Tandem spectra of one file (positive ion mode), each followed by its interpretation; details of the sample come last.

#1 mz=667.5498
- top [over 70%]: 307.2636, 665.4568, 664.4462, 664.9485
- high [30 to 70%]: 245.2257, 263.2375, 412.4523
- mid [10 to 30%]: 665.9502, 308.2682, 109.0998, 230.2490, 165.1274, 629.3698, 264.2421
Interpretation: Not annotated. Elutes at 10.1 min.

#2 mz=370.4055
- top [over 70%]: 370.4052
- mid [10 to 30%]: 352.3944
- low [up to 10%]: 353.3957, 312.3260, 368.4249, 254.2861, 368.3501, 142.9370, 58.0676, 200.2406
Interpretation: Ion C24H52NO+, likely [M+H]+ of C24H51NO; structure open. Elutes at 10.0 min.
Peaks:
  312.3260: C20H42NO+
  352.3944: C24H50N+
  370.4052: C24H52NO+ precursor
Structure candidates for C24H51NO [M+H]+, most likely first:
  CCCCCCCCCCCCCCCCCCCCCNCC(C)O (in silico) (8%)
  1-aminotetracosan-2-ol, CCCCCCCCCCCCCCCCCCCCCCC(O)CN (5%)
  none of these (87%)

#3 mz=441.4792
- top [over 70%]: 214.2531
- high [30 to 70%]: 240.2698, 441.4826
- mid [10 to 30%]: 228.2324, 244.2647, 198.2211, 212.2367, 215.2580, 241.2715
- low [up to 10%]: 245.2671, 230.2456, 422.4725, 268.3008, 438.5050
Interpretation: Tentative formulas, best first: C28H61N2O+, score 0.31. Elutes at 10.6 min.

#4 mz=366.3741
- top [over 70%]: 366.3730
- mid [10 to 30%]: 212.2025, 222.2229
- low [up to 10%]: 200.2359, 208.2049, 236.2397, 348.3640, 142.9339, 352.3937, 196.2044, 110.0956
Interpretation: The ion is C24H48NO+. This scan alone may not settle the call. Elutes at 10.9 min.

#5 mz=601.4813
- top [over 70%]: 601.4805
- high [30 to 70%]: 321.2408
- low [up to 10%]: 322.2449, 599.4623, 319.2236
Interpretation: Ion C36H66NaO5+, likely [M+Na]+ of C36H66O5; structure open. Elutes at 10.3 min.
Peaks:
  319.2236: C18H32NaO3+
  321.2408: C18H34NaO3+
  601.4805: C36H66NaO5+ precursor
Structure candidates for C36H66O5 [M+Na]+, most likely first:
  CCCCCCC(O)CC=CCCCCCCCC(=O)OC(=O)CCCCCCCC=CCC(O)CCCCCC (7%)
  12-[(12R)-12-hydroxyoctadec-9-enoyl]oxyoctadec-2-enoic acid, CCCCCCC(O)CC=CCCCCCCCC(=O)OC(CCCCCC)CCCCCCCCC=CC(=O)O (6%)
  none of these (87%)

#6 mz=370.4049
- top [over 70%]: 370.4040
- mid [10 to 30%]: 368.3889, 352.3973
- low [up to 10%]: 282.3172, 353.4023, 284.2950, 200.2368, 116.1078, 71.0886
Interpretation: Ion C24H52NO+, likely [M+H]+ of C24H51NO; structure open. Elutes at 10.4 min.

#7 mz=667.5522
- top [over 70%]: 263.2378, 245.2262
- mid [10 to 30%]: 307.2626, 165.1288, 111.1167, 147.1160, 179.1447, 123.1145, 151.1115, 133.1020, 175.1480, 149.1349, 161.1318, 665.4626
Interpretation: Ion formula probably C40H75O7+. Elutes at 10.3 min.
Peaks:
  111.1167: C8H15+
  133.1020: C10H13+
  151.1115: C10H15O+
  175.1480: C13H19+
  245.2262: C18H29+
  263.2378: C18H31O+
  307.2626: C20H35O2+
Structure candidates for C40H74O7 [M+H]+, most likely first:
  CCCCCCC(O)CC=CCCCCCCCC(=O)OCCOCCOC(=O)CCCCCCCC=CCC(O)CCCCCC (21%)
  CCCCCCCC(CC=CCCCCCCCC(=O)OCCCOC(=O)CCCCCCCC=CCC(O)CCCCCC)OO (11%)
  none of these (68%)

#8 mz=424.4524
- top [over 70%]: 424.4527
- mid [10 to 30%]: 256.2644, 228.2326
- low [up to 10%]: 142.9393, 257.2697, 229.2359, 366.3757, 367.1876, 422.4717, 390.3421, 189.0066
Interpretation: Tentative formulas, best first: C28H58NO+, score 0.59. Top candidate: [M+H]+ of C28H57NO. Assuming C28H58NO+: fragment formulas: 256.2644 C16H34NO+, 228.2326 C14H30NO+. Elutes at 9.5 min.

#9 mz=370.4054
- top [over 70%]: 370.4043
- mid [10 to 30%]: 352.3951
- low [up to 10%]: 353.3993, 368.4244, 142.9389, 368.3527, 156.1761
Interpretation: Ion C24H52NO+, likely [M+H]+ of C24H51NO; structure open. Elutes at 10.0 min.
Peaks:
  352.3951: C24H50N+
  370.4043: C24H52NO+ precursor
Structure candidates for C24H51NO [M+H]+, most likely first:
  CCCCCCCCCCCCCCCCCCCCCNCC(C)O (in silico) (8%)
  1-aminotetracosan-2-ol, CCCCCCCCCCCCCCCCCCCCCCC(O)CN (5%)
  none of these (87%)

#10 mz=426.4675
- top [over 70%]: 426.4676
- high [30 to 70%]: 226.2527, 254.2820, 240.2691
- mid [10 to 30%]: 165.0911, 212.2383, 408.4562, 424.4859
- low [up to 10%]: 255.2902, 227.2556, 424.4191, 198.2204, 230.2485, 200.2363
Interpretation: The ion is C28H60NO+. This scan alone may not settle the call. Elutes at 10.5 min.

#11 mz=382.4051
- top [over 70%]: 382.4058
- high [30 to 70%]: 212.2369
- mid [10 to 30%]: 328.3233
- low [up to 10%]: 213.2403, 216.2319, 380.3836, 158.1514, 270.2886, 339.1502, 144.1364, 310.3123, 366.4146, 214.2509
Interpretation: Ion C25H52NO+, likely [M+H]+ of C25H51NO; structure open. Class: Fatty Acyls. This scan alone may not settle the call. Elutes at 10.6 min.
Peaks:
  212.2369: C14H30N+
  216.2319: C13H30NO+
  310.3123: C20H40NO+
  382.4058: C25H52NO+ precursor
Structure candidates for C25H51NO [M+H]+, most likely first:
  amylamine-C20:0, CCCCCCCCCCCCCCCCCCCC(=O)NCCCCC (13%)
  CCCCCCCCCCCCCCCCCCCC(=O)NCC(C)CC (in silico) (5%)
  none of these (82%)

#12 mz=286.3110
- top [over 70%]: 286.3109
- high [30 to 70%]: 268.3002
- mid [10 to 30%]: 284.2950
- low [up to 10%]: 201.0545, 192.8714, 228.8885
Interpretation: Probably SPB 18:0;O, C18H39NO, as [M+H]+. Elutes at 10.1 min.

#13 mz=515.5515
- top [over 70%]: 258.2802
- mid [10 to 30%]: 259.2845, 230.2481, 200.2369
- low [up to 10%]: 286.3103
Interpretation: Ion formula probably C32H71N2O2+. Elutes at 11.2 min.
Peaks:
  200.2369: C13H30N+
  230.2481: C14H32NO+
  258.2802: C16H36NO+
  286.3103: C18H40NO+

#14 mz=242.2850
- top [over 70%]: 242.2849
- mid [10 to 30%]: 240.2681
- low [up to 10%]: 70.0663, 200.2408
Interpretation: The ion is C16H36N+. This scan alone may not settle the call. Elutes at 9.6 min.

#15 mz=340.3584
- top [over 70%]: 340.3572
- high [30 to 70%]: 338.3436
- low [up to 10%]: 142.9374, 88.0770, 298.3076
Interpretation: The ion is C22H46NO+. Elutes at 10.0 min.

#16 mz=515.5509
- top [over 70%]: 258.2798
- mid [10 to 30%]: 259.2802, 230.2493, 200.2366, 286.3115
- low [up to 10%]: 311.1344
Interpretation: Ion formula probably C32H71N2O2+. Elutes at 11.1 min.
Peaks:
  230.2493: C14H32NO+
  258.2798: C16H36NO+
  286.3115: C18H40NO+

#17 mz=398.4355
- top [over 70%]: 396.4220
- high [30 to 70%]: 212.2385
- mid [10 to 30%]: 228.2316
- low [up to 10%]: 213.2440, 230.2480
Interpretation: The ion is C26H56NO+. Elutes at 11.2 min.

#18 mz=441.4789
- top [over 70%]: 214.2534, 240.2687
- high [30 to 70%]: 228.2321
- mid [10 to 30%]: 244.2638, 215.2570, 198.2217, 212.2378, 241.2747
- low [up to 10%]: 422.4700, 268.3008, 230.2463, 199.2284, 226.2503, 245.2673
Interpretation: Tentative formulas, best first: C28H61N2O+, score 0.45. Elutes at 10.6 min.

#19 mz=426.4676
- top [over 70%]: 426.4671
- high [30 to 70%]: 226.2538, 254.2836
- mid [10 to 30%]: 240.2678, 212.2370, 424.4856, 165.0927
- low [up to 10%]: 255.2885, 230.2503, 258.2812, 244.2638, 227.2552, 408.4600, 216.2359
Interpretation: The ion is C28H60NO+. This scan alone may not settle the call. Elutes at 10.5 min.
Peaks:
  212.2370: C14H30N+
  226.2538: C15H32N+
  244.2638: C15H34NO+
  254.2836: C17H36N+
  426.4671: C28H60NO+ precursor

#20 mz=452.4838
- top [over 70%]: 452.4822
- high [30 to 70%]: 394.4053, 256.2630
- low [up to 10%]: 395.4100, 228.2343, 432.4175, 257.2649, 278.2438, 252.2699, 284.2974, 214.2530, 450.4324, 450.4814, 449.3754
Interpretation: Tentative formulas, best first: C30H62NO+, score 0.77. Top candidate: [M+H]+ of C30H61NO. Assuming C30H62NO+: peaks explained: 394.4053 C26H52NO+, 256.2630 C16H34NO+, 252.2699 C17H34N+, 214.2530 C14H32N+. Elutes at 10.8 min.

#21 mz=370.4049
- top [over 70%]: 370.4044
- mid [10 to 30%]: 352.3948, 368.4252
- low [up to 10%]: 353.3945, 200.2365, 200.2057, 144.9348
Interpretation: Ion C24H52NO+, likely [M+H]+ of C24H51NO; structure open. Elutes at 10.8 min.

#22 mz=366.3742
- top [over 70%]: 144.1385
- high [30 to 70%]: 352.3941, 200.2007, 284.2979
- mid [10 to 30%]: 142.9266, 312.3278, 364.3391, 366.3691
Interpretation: Ion formula probably C24H48NO+. Elutes at 10.3 min.
Peaks:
  144.1385: C8H18NO+
  200.2007: C12H26NO+
  312.3278: C20H42NO+

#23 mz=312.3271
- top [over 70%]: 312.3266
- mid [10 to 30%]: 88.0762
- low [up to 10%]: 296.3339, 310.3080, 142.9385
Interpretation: The ion is C20H42NO+. Elutes at 9.4 min.

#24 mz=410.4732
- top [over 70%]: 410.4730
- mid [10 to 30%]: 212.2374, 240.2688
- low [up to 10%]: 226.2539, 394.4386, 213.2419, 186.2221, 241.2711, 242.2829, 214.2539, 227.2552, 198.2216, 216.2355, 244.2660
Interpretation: Ion C28H60N+, likely [M]+ of C28H60N; structure open. Class: Organonitrogen compounds. Elutes at 10.6 min.
Peaks:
  186.2221: C12H28N+
  198.2216: C13H28N+
  212.2374: C14H30N+
  214.2539: C14H32N+
  226.2539: C15H32N+
  240.2688: C16H34N+
  410.4730: C28H60N+ precursor

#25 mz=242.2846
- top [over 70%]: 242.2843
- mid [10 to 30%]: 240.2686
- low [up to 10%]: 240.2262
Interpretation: The ion is C16H36N+. Elutes at 10.6 min.

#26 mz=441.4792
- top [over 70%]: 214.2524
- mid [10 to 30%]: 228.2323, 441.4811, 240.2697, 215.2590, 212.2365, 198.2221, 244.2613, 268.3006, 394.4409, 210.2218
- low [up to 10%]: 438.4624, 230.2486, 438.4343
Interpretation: Tentative formulas, best first: C28H61N2O+, score 0.30. Elutes at 10.5 min.

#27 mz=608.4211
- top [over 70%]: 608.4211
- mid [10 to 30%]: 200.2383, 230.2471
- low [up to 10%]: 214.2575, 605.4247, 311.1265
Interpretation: Ion formula probably C36H60NNaO3P+. This ion alone may not settle the call. Elutes at 11.2 min.

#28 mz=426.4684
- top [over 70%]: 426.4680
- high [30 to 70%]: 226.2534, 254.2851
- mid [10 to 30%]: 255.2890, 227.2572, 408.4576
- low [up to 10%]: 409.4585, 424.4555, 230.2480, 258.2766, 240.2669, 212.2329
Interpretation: Mass differences fit H2O to 408.4576. Tentative formulas, best first: C28H60NO+, score 0.92. Top candidate: [M+H]+ of C28H59NO. Assuming C28H60NO+: peaks explained: 408.4576 C28H58N+, 254.2851 C17H36N+, 230.2480 C14H32NO+, 226.2534 C15H32N+. Elutes at 9.9 min.

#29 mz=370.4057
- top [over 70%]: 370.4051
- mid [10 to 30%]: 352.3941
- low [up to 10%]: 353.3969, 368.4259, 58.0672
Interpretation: Ion C24H52NO+, likely [M+H]+ of C24H51NO; structure open. Elutes at 9.4 min.
Peaks:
  352.3941: C24H50N+
  370.4051: C24H52NO+ precursor
Structure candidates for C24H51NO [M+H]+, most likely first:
  CCCCCCCCCCCCCCCCCCCCCNCC(C)O (in silico) (8%)
  1-aminotetracosan-2-ol, CCCCCCCCCCCCCCCCCCCCCCC(O)CN (5%)
  none of these (87%)

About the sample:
Source given for the study: food metagenome
Instrument: maXis
Study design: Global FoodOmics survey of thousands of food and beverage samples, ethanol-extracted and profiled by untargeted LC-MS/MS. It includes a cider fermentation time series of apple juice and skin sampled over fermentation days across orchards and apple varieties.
Run details: method: C18 reverse phase, positive ESI, maXis Impact HD; extract: ethanol-water (9:1)
Title: GFOP - Food - Plate1-26;28
